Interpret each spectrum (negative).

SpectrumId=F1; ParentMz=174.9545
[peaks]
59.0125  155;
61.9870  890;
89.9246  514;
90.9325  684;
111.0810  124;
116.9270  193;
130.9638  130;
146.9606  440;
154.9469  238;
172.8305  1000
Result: Likely inorganic or metal-containing ion. tR 13.9 min. CE 24.

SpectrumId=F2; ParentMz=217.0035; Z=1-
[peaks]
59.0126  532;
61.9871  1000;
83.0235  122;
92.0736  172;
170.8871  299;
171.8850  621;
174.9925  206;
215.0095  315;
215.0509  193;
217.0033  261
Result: No confident match or formula. The spectrum may be mixed. tR 14.0 min. CE 24.

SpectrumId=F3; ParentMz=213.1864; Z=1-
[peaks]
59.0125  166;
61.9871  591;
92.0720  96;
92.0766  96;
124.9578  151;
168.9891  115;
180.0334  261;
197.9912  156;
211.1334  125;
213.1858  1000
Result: Unknown. The spectrum may be mixed. tR 13.9 min. CE 24.

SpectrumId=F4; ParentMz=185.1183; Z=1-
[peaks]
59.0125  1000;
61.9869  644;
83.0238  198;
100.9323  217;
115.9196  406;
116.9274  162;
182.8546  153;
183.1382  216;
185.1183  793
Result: Unknown. The spectrum may be mixed. tR 14.0 min. CE 24.

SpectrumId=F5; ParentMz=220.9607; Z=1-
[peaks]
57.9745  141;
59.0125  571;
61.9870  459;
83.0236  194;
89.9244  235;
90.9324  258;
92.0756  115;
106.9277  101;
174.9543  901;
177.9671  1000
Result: Likely inorganic or metal-containing ion. tR 13.9 min. CE 24.

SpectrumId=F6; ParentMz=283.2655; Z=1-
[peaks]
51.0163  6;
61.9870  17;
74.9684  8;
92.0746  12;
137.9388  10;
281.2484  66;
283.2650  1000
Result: Composition C18H35O2-; not identified further. tR 13.8 min. CE 24.

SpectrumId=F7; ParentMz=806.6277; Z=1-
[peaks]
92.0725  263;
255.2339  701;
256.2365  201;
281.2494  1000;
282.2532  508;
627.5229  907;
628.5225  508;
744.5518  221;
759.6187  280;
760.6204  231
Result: Losses from the precursor: CH2O2 to 760.6204. tR 14.3 min. CE 24.

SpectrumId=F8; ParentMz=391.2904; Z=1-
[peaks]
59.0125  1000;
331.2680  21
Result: Ranked ion formulas (unconfirmed): C21H43O4S- 0.27. tR 13.9 min. CE 24.

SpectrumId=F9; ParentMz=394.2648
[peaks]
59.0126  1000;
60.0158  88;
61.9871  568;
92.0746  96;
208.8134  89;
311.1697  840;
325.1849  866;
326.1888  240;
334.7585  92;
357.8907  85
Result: Ranked ion formulas (unconfirmed): C19H38ClFN3O2- 0.17. tR 14.1 min. CE 24.

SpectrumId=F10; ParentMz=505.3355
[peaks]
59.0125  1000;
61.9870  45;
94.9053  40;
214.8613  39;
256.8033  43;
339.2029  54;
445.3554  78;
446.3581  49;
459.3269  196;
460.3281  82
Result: Unassigned. The spectrum may be mixed. tR 14.0 min. CE 24.

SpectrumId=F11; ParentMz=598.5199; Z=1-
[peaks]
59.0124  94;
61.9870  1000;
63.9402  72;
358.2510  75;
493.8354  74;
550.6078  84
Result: Likely inorganic or metal-containing ion. tR 14.2 min. CE 24.

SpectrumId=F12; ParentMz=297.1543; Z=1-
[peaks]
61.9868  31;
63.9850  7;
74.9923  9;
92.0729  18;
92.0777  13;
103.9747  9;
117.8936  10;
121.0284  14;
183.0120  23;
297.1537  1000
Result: Composition C16H25O3S-; not identified further. tR 13.9 min. CE 24.

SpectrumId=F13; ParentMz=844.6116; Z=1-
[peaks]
61.9870  153;
83.0238  1000;
92.0717  289 (C3H10NO2-);
92.0772  276;
96.8533  143;
281.2494  931 (C18H33O2-)
Result: Composition C46H87NO10P-; not identified further. Class: Glycerophospholipids. tR 14.1 min. CE 24.

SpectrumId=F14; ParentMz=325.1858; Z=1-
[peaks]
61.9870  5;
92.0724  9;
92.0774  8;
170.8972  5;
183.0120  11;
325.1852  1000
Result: Composition C18H29O3S-; not identified further. This scan alone may not settle the call. tR 14.2 min. CE 24.

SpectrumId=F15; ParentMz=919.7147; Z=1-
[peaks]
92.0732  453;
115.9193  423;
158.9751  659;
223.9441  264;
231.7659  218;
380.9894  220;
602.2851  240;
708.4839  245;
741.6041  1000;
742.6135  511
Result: Ion formula probably C50H100N2O10P-. Another ion of the same compound would help confirm this. tR 14.3 min. CE 24.

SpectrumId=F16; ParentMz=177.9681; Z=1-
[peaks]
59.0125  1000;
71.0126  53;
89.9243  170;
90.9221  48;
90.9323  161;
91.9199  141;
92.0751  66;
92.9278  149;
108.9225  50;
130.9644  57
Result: Likely inorganic or metal-containing ion. tR 13.8 min. CE 24.

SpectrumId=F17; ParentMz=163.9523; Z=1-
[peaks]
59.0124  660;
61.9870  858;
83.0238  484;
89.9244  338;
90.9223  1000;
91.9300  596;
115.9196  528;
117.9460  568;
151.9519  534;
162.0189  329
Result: Likely inorganic or metal-containing ion. tR 13.8 min. CE 24.

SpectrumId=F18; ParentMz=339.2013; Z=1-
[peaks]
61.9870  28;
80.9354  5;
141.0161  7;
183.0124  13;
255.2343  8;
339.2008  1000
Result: Ion formula probably C19H31O3S-. This scan alone may not settle the call. tR 13.9 min. CE 24.

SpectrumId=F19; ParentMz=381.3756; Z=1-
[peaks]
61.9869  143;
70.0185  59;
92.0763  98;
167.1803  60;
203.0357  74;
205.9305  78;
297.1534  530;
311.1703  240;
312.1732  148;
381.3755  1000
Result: Ion formula probably C25H49O2-. Some main peaks are unassigned, so the spectrum may be mixed. tR 13.9 min. CE 24.

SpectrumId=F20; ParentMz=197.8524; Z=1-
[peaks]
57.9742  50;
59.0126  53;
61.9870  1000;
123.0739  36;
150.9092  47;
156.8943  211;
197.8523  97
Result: Likely inorganic or metal-containing ion. The spectrum may be mixed. tR 14.2 min. CE 24.

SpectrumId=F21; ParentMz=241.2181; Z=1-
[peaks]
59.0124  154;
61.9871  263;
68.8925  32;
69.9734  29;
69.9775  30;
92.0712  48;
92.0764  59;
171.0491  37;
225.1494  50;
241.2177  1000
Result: Ion formula probably C15H29O2-. May be an in-source fragment. tR 13.9 min. CE 24.

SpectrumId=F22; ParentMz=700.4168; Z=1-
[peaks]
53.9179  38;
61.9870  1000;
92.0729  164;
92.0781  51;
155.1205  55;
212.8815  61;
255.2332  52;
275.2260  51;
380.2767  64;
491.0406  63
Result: Unknown. tR 14.3 min. CE 24.

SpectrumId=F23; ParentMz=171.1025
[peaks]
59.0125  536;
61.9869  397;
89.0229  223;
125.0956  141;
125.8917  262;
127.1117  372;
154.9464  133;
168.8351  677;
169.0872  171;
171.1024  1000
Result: Ion formula probably C9H15O3-. The call may need more than this one scan. The spectrum may be mixed. tR 13.8 min. CE 24.

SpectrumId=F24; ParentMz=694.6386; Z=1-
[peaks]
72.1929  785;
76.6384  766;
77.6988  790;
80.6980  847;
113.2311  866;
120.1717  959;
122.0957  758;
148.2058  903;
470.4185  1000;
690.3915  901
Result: Ion formula probably C43H84NO5-. This scan alone may not settle the call. Some main peaks are unassigned, so the spectrum may be mixed. tR 14.0 min. CE 24.

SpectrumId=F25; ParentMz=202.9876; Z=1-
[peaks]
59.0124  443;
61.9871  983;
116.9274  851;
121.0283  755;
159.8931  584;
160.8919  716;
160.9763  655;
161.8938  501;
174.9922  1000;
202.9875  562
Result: Likely inorganic or metal-containing ion. This scan alone may not settle the call. tR 14.0 min. CE 24.

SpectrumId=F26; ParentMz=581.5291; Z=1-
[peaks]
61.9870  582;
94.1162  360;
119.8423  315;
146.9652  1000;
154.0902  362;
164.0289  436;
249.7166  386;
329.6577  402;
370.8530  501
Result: Likely inorganic or metal-containing ion. tR 14.2 min. CE 24.

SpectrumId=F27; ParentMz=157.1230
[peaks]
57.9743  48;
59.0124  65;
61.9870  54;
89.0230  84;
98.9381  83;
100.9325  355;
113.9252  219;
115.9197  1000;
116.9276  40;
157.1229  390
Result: Ion formula probably C9H17O2-. Some main peaks are unassigned, so the spectrum may be mixed. The spectrum may be mixed. tR 13.9 min. CE 24.

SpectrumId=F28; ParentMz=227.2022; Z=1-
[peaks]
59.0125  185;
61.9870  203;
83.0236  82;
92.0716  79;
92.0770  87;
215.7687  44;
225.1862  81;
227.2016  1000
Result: Ion formula probably C14H27O2-. May be an in-source fragment. tR 14.1 min. CE 24.

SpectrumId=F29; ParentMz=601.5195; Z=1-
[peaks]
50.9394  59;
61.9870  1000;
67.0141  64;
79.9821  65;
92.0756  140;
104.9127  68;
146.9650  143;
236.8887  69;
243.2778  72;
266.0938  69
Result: Likely inorganic or metal-containing ion. tR 13.9 min. CE 24.

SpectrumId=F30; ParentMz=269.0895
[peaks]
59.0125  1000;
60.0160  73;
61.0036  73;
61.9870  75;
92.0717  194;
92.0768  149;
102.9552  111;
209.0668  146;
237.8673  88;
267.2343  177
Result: Ranked ion formulas (unconfirmed): C10H13N4O5- 0.48. The spectrum may be mixed. tR 14.1 min. CE 24.

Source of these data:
Organism or sample type: Homo sapiens
Instrument: Thermo Q Exactive Orbitrap
Material: cultured cells
Strain: K562
Genotype: IFITM3 overexpression
Run details: chromatography: Reversed phase; ACQUITY UPLC HSS T3 (150 x 2.1mm,1.8um); group: K562 Oe-IFITM3
Data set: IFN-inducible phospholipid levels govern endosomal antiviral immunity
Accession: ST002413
